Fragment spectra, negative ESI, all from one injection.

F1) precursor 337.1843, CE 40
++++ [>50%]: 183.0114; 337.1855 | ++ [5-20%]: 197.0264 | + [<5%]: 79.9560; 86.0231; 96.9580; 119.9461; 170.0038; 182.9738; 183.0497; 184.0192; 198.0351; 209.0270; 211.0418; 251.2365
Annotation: Formula candidates: C19H29O3S- (54% of fragment height). Eluted at 378 s.

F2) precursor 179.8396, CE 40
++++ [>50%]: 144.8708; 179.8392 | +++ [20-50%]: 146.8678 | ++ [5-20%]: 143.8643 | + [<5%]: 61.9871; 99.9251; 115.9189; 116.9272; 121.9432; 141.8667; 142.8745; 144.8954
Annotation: Reads as inorganic or metal-containing ion. Eluted at 380 s.

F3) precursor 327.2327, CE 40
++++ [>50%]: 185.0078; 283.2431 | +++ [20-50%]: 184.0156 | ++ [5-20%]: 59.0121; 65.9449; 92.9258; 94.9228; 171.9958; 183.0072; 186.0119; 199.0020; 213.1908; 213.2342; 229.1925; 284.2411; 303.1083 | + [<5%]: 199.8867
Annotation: The ion is C22H31O2-. A better scan would help confirm this. The spectrum may be mixed. Eluted at 381 s.

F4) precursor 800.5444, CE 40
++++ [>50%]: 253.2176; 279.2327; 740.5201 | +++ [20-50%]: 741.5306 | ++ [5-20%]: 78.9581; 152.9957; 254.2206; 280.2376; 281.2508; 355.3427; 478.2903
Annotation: The ion is C43H79NO10P-. Eluted at 383 s.

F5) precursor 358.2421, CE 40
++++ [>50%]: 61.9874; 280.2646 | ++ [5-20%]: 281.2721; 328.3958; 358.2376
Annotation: Tentative composition C19H36NO3S-. Eluted at 384 s.

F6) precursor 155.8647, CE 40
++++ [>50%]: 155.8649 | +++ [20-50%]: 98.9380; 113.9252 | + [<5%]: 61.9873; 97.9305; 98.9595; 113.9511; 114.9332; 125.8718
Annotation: Reads as inorganic or metal-containing ion. Eluted at 385 s.

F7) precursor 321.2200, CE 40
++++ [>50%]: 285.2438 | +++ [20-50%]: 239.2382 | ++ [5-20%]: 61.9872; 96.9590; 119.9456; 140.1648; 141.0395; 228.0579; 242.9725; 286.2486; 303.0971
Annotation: The ion is C17H34ClO3-. Another ion of the same compound would help confirm this. Eluted at 386 s.

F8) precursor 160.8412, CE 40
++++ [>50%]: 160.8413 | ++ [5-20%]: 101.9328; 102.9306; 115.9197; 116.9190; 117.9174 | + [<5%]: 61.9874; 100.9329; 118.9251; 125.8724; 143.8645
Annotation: Reads as inorganic or metal-containing ion. Eluted at 387 s.

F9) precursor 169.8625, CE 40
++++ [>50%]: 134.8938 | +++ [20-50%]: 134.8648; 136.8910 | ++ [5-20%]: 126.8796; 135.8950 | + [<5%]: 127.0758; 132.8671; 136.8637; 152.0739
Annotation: Reads as inorganic or metal-containing ion. Eluted at 387 s.

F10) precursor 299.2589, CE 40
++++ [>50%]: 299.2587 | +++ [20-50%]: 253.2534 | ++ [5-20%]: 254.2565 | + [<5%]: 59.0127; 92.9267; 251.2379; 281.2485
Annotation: The ion is C18H35O3-. A better scan would help confirm this. Eluted at 388 s.

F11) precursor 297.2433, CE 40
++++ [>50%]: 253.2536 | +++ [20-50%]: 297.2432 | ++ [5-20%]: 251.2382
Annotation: The ion is C18H33O3-. A better scan would help confirm this. Eluted at 390 s.

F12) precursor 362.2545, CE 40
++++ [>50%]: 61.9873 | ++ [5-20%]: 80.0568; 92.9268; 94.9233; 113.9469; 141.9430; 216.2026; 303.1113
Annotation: Tentative composition C18H36NO6-. Eluted at 390 s.

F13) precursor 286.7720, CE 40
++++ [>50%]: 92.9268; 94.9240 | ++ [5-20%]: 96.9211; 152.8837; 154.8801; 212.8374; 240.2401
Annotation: Reads as inorganic or metal-containing ion. Eluted at 394 s.

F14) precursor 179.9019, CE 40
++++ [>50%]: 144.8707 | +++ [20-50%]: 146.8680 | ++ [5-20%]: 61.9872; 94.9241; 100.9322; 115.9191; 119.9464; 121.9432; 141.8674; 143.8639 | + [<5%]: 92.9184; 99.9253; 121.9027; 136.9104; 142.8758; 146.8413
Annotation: Reads as inorganic or metal-containing ion. The spectrum may be mixed. Eluted at 394 s.

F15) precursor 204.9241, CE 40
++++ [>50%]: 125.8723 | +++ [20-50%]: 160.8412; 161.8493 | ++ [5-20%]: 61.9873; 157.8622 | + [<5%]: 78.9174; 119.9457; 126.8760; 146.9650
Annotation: Reads as inorganic or metal-containing ion. Eluted at 395 s.

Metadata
Species: Homo sapiens
Mass spectrometer: Thermo Orbitrap Exploris 120
Study design: Whole blood metabolomics of patients with maple syrup urine disease (BCKDHA mutation), patients after liver transplantation, and healthy controls. The design compares disease and post-transplant groups with healthy controls in positive and negative ion modes.
Sample metadata: method: negative ion mode, C18; material: whole blood; chromatography: Reversed phase; ACQUITY UPLC BEH C18 (100 x 2.1mm,1.7um)
Dataset: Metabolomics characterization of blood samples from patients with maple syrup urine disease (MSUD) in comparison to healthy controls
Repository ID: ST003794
